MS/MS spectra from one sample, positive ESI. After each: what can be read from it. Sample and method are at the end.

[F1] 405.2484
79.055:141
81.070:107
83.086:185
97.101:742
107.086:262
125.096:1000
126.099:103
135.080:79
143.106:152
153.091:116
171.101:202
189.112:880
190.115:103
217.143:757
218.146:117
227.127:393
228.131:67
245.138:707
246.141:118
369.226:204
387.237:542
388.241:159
Tentative composition C20H37O8+. It comes off at 3.8 min.
Peaks: 79.055: C6H7+; 81.070: C6H9+; 83.086: C6H11+; 97.101: C7H13+; 107.086: C8H11+; 143.106: C8H15O2+; 153.091: C9H13O2+; 171.101: C9H15O3+; 189.112: C9H17O4+; 217.143: C11H21O4+; 227.127: C12H19O4+; 245.138: C12H21O5+; 369.226: C20H33O6+; 387.237: C20H35O7+

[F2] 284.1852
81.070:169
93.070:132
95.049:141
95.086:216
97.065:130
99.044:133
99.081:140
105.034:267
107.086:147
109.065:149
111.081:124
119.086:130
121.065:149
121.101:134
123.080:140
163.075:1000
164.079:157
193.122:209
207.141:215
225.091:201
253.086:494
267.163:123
Likely formula C15H22O4 ([M+NH4]+, ion C15H26NO4+). Confidence 0.81. It comes off at 3.8 min.
Peaks: 81.070: C6H9+; 93.070: C7H9+; 95.049: C6H7O+; 95.086: C7H11+; 97.065: C6H9O+; 99.044: C5H7O2+; 99.081: C6H11O+; 105.034: C7H5O+; 107.086: C8H11+; 109.065: C7H9O+; 111.081: C7H11O+; 119.086: C9H11+; 121.065: C8H9O+; 121.101: C9H13+; 193.122: C12H17O2+

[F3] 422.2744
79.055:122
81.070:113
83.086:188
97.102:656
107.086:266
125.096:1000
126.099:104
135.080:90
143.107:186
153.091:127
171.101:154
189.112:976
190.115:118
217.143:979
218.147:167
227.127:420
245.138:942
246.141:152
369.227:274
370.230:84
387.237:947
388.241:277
Tentative composition C20H40NO8+. It comes off at 3.8 min.
Peaks: 79.055: C6H7+; 81.070: C6H9+; 83.086: C6H11+; 97.102: C7H13+; 107.086: C8H11+; 143.107: C8H15O2+; 153.091: C9H13O2+; 171.101: C9H15O3+; 189.112: C9H17O4+; 217.143: C11H21O4+; 227.127: C12H19O4+; 245.138: C12H21O5+; 369.227: C20H33O6+; 387.237: C20H35O7+

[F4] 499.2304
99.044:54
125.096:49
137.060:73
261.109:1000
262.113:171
Tentative composition C26H36NaO8+. This scan alone may not settle the call. Confidence 0.85. It comes off at 3.8 min.
Peaks: 99.044: C5H7O2+; 137.060: C8H9O2+; 261.109: C13H18NaO4+

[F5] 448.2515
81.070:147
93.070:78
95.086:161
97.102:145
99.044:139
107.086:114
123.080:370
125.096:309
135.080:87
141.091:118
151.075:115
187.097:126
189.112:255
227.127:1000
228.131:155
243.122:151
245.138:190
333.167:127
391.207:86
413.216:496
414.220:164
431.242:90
Tentative composition C21H38NO9+. It comes off at 3.8 min.
Peaks: 81.070: C6H9+; 93.070: C7H9+; 95.086: C7H11+; 97.102: C7H13+; 99.044: C5H7O2+; 107.086: C8H11+; 141.091: C8H13O2+; 151.075: C9H11O2+; 187.097: C9H15O4+; 189.112: C9H17O4+; 227.127: C12H19O4+; 245.138: C12H21O5+; 413.216: C21H33O8+

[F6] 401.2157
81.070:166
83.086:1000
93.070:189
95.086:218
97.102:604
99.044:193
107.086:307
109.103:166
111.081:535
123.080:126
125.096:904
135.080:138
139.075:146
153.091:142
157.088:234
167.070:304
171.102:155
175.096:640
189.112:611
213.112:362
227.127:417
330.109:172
Small ions: 171.102 C9H15O3+, 111.081 C7H11O+, 107.086 C8H11+, 99.044 C5H7O2+, 97.102 C7H13+, 95.086 C7H11+, 93.070 C7H9+, 83.086 C6H11+, 81.070 C6H9+. Ranked ion formulas (unconfirmed): C20H33O8+, score 0.42. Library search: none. It comes off at 3.9 min.

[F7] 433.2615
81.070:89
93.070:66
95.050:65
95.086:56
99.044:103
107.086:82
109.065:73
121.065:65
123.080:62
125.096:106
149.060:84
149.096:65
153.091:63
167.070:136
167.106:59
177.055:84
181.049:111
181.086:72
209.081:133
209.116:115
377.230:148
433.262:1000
Tentative composition C21H38NO8+. What was isolated is the M+1 isotope of that ion. Confidence 0.63. It comes off at 3.9 min.

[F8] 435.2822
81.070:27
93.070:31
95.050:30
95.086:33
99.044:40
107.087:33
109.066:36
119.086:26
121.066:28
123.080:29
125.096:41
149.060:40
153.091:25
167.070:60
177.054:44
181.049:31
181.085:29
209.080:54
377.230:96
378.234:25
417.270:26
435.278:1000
Small ions: 119.086 C9H11+, 99.044 C5H7O2+, 95.086 C7H11+, 95.050 C6H7O+, 93.070 C7H9+, 81.070 C6H9+. No formula scored well. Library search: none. It comes off at 3.9 min.

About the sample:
Listed for the study as a whole: Homo sapiens, environmental samples
MS platform: Orbitrap (Q-Exactive)
Preparation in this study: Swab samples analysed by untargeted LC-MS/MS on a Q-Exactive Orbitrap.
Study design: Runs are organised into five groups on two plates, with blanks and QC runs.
This injection: material: swab
